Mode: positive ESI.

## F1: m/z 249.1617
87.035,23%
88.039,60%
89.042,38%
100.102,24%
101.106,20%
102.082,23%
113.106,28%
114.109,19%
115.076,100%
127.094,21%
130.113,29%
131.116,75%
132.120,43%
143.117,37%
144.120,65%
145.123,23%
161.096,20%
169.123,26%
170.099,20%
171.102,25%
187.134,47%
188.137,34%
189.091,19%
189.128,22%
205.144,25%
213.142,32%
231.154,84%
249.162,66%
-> By mass alone: 169.123 C10H17O2+, 115.076 C6H11O2+. Retention time: 385 s.

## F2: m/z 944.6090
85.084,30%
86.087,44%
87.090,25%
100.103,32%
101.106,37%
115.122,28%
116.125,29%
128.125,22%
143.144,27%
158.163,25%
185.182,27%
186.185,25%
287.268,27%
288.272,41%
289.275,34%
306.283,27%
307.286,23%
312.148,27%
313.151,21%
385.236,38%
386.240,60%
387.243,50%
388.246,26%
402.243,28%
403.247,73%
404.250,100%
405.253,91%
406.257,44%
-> Unassigned. Retention time: 416 s.

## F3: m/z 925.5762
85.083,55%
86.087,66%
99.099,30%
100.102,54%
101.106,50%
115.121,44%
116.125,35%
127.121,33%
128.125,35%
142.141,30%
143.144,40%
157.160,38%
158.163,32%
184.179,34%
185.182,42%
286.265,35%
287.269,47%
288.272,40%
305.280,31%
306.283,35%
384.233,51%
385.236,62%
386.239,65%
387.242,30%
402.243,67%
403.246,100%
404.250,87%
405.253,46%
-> By mass alone: 143.144 C9H19O+. Retention time: 396 s.

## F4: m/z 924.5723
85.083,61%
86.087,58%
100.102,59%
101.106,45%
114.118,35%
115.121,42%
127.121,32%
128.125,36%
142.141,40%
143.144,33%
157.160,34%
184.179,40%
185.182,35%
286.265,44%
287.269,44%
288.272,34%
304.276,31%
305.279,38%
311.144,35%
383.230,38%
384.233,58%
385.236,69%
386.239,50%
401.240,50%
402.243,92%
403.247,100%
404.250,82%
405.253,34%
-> By mass alone: 143.144 C9H19O+. Retention time: 411 s.

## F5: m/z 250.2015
81.070,34% = C6H9+
87.044,9% = C4H7O2+
88.039,12%
89.042,9%
97.065,12% = C6H9O+
99.081,50% = C6H11O+
101.060,94% = C5H9O2+
101.096,11% = C6H13O+
111.044,14% = C6H7O2+
115.076,48% = C6H11O2+
117.091,16% = C6H13O2+
131.116,10%
132.120,11%
143.070,15%
145.123,12% = C8H17O2+
157.123,100% = C9H17O2+ (C3H11NO2 lost)
159.065,14%
161.081,20%
170.153,9% = C10H20NO+ (C2H8O3 lost)
173.081,21%
188.137,10%
190.086,15%
201.113,11%
218.081,54%
232.096,10%
232.135,17%
233.120,11%
233.175,70% = C12H25O4+ (NH3 lost)
-> C12H28NO4+; most likely C12H24O4 as [M+NH4]+. No structure assigned. Retention time: 389 s.

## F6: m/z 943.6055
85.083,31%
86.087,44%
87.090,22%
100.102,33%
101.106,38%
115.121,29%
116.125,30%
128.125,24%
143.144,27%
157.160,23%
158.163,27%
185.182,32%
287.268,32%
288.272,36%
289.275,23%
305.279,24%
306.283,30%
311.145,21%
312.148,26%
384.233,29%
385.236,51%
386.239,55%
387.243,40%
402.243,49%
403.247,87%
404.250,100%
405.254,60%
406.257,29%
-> By mass alone: 143.144 C9H19O+. Retention time: 418 s.

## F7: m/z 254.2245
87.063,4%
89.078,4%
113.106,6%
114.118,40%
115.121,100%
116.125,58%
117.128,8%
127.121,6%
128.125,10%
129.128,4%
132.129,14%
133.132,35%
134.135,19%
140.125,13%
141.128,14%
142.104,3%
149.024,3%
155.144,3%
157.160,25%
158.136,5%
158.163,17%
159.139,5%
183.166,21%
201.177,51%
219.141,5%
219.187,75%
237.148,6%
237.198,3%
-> Losses from the precursor: H2O + NH3 to 219.187. By mass alone: 141.128 C9H17O+. Retention time: 408 s.

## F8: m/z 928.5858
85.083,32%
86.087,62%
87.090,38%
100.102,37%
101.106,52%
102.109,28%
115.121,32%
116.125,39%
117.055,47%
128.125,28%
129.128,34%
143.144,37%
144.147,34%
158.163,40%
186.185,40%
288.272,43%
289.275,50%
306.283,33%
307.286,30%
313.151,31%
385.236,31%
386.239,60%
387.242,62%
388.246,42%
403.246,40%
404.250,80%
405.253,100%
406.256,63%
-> By mass alone: 129.128 C8H17O+, 117.055 C5H9O3+. Retention time: 396 s.

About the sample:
Source given for the study: environmental samples
Mass spectrometer: Q Exactive
Study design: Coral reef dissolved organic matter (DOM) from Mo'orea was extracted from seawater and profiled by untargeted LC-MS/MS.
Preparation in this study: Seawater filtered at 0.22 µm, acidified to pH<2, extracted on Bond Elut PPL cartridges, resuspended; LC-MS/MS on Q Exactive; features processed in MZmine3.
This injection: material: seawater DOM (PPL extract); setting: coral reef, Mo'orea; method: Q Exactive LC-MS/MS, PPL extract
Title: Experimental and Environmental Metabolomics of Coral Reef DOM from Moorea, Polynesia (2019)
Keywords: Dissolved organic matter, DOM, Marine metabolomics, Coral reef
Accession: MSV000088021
